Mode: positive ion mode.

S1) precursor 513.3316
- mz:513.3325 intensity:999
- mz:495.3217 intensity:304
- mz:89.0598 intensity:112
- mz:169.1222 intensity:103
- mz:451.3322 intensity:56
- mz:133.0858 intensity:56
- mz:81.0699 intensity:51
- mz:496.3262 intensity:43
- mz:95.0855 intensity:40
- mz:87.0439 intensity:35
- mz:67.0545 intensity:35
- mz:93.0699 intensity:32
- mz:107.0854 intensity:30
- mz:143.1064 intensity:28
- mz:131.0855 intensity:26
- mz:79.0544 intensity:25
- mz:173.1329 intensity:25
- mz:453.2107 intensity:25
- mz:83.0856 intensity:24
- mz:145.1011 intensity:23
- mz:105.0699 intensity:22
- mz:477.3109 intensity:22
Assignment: Ion formula probably C30H45N2O5+. RT 4.9 min.
Annotated peaks: 513.3325 precursor; 495.3217 C30H43N2O4+ loss of H2O; 477.3109 C30H41N2O3+ loss of 2 H2O; 451.3322 C29H43N2O2+ loss of CH2O3; 173.1329 C13H17+; 169.1222 C10H17O2+; 145.1011 C11H13+; 143.1064 C8H15O2+; 131.0855 C10H11+; 107.0854 C8H11+; 105.0699 C8H9+; 95.0855 C7H11+; 93.0699 C7H9+; 87.0439 C4H7O2+; 83.0856 C6H11+; 81.0699 C6H9+; 79.0544 C6H7+; 67.0545 C5H7+

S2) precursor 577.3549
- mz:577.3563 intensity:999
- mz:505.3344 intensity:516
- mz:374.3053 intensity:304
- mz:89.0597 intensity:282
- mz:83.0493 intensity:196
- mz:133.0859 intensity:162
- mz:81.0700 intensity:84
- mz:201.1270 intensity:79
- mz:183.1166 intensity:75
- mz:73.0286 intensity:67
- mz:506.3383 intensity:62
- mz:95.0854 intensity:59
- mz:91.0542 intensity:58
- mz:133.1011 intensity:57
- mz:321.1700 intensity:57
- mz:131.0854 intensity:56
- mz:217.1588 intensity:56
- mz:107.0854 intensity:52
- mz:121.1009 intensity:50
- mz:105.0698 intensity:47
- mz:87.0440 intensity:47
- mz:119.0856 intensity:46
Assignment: Ion formula probably C27H54NaO11+. RT 4.9 min.
Annotated peaks: 577.3563 precursor; 217.1588 C15H21O+; 201.1270 C14H17O+; 183.1166 C14H15+; 131.0854 C10H11+; 121.1009 C9H13+; 119.0856 C9H11+; 107.0854 C8H11+; 105.0698 C8H9+; 95.0854 C7H11+; 91.0542 C7H7+; 89.0597 C4H9O2+; 87.0440 C4H7O2+; 83.0493 C5H7O+; 81.0700 C6H9+; 73.0286 C3H5O2+
Structure candidates for C27H54O11 [M+Na]+, most likely first: CCCCCCCCOCCOCCOCCOCCOCCOCCOCCOCCOCCC(=O)O: 0.43; other: 0.57

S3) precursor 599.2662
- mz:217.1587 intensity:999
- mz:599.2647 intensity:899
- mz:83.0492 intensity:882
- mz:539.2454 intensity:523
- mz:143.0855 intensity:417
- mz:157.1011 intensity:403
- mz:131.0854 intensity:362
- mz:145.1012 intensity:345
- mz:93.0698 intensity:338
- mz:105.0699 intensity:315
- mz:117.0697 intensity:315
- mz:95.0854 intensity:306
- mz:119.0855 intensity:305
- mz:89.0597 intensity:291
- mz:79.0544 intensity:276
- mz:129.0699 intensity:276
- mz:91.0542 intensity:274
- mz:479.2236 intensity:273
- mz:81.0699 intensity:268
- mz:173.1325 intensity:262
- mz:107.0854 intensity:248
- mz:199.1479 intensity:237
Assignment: Ion formula probably C27H44NaO13+. This ion alone may not settle the call. RT 4.9 min.
Annotated peaks: 599.2647 precursor; 539.2454 C25H40NaO11+ loss of C2H4O2; 479.2236 C23H36NaO9+; 217.1587 C15H21O+; 199.1479 C15H19+; 173.1325 C13H17+; 157.1011 C12H13+; 145.1012 C11H13+; 143.0855 C11H11+; 131.0854 C10H11+; 129.0699 C10H9+; 119.0855 C9H11+; 117.0697 C9H9+; 107.0854 C8H11+; 105.0699 C8H9+; 95.0854 C7H11+; 93.0698 C7H9+; 91.0542 C7H7+; 89.0597 C4H9O2+; 83.0492 C5H7O+; 81.0699 C6H9+; 79.0544 C6H7+

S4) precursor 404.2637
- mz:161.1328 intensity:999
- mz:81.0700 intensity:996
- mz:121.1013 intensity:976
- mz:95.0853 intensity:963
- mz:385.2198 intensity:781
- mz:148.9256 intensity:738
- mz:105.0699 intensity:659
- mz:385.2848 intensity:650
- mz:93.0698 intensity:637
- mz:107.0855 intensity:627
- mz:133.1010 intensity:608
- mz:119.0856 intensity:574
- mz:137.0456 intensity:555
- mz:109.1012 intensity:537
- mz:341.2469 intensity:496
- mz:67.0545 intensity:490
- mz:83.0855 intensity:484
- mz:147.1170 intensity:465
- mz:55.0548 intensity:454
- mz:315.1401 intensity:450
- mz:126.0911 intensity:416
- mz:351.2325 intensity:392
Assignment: Ion formula probably C20H38NO7+. RT 4.8 min.
Annotated peaks: 161.1328 C12H17+; 147.1170 C11H15+; 121.1013 C9H13+; 119.0856 C9H11+; 109.1012 C8H13+; 107.0855 C8H11+; 105.0699 C8H9+; 95.0853 C7H11+; 93.0698 C7H9+; 83.0855 C6H11+; 81.0700 C6H9+; 67.0545 C5H7+; 55.0548 C4H7+

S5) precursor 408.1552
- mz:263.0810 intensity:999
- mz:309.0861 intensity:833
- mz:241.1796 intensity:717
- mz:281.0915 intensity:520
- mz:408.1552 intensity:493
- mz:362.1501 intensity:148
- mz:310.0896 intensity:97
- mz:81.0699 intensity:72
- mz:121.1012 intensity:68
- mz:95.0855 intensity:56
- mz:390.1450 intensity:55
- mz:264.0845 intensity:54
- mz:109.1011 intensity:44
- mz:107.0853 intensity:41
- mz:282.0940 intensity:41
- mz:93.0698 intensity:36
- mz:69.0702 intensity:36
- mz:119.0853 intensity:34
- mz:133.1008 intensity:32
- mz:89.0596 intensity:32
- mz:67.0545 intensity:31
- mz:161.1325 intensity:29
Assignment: Ion C22H22N3O5+, likely [M+H]+ of C22H21N3O5; structure open. A better scan would help confirm this. RT 4.9 min.
Annotated peaks: 408.1552 precursor; 390.1450 C22H20N3O4+ loss of H2O; 362.1501 C21H20N3O3+ loss of CH2O2; 309.0861 C17H13N2O4+ loss of C5H9NO; 281.0915 C16H13N2O3+; 263.0810 C16H11N2O2+; 121.1012 C9H13+; 109.1011 C8H13+; 107.0853 C8H11+; 95.0855 C7H11+; 81.0699 C6H9+

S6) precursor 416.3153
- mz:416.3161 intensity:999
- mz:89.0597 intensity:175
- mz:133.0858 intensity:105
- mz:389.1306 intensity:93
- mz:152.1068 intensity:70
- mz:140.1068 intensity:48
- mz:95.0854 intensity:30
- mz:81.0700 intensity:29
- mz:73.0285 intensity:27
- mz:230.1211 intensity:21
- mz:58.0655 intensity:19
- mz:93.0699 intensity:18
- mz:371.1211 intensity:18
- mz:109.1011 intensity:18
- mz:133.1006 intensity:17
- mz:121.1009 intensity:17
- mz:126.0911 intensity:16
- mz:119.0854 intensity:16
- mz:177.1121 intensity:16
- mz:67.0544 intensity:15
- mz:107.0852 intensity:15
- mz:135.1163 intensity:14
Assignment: Ion formula probably C26H42NO3+. RT 4.8 min.
Annotated peaks: 416.3161 precursor; 152.1068 C9H14NO+; 140.1068 C8H14NO+; 135.1163 C10H15+; 126.0911 C7H12NO+; 121.1009 C9H13+; 119.0854 C9H11+; 109.1011 C8H13+; 107.0852 C8H11+; 95.0854 C7H11+; 93.0699 C7H9+; 81.0700 C6H9+; 73.0285 C3H5O2+; 67.0544 C5H7+; 58.0655 C3H8N+

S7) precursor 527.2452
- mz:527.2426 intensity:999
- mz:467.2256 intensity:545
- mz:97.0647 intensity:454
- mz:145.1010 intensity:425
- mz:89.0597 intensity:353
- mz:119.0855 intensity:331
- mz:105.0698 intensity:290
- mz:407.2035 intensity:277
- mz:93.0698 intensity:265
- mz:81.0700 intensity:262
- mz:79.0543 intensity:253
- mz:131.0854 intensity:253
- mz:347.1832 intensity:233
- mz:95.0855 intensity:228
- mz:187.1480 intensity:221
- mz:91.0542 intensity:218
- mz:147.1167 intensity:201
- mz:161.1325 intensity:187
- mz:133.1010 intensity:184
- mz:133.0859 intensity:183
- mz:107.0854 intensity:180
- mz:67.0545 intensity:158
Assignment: Mass differences fit C2H4O2 to 467.2256, C6H12O6 to 347.1832. Fragments with one fitting formula: 161.1325 C12H17+, 147.1167 C11H15+, 145.1010 C11H13+, 131.0854 C10H11+, 119.0855 C9H11+, 107.0854 C8H11+, 105.0698 C8H9+, 95.0855 C7H11+, 93.0698 C7H9+, 91.0542 C7H7+, 89.0597 C4H9O2+, 81.0700 C6H9+, 79.0543 C6H7+, 67.0545 C5H7+. Possible markers: 91.0542 (benzyl or tropylium), 89.0597 (polyethylene glycol unit). Candidate ion formulas, none certain: C24H40NaO11+ (score 0.23, explains 100%). RT 4.9 min.

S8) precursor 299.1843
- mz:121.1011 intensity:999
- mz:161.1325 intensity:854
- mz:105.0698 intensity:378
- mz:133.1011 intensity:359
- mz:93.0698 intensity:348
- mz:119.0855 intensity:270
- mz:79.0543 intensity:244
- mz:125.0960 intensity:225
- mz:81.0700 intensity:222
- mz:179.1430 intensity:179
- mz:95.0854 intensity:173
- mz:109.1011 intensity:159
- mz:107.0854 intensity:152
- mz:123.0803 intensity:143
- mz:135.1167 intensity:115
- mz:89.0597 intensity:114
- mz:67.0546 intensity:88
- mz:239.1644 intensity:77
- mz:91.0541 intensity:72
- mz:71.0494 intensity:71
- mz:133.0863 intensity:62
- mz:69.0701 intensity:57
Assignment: Ion C16H27O5+, likely [M+H]+ of C16H26O5; structure open. RT 4.8 min.
Annotated peaks: 239.1644 C14H23O3+ loss of C2H4O2; 179.1430 C12H19O+; 161.1325 C12H17+; 135.1167 C10H15+; 125.0960 C8H13O+; 123.0803 C8H11O+; 121.1011 C9H13+; 119.0855 C9H11+; 109.1011 C8H13+; 107.0854 C8H11+; 105.0698 C8H9+; 95.0854 C7H11+; 93.0698 C7H9+; 91.0541 C7H7+; 89.0597 C4H9O2+; 81.0700 C6H9+; 79.0543 C6H7+; 71.0494 C4H7O+; 69.0701 C5H9+; 67.0546 C5H7+

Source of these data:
Organism or sample type: Homo sapiens
Instrument: Q Exactive
Study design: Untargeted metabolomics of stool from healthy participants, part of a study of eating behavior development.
Clinical group: healthy
Method: C18 RP-UHPLC, Q Exactive, positive mode
Extract: ethanol-water (9:1)
Material: stool
Project: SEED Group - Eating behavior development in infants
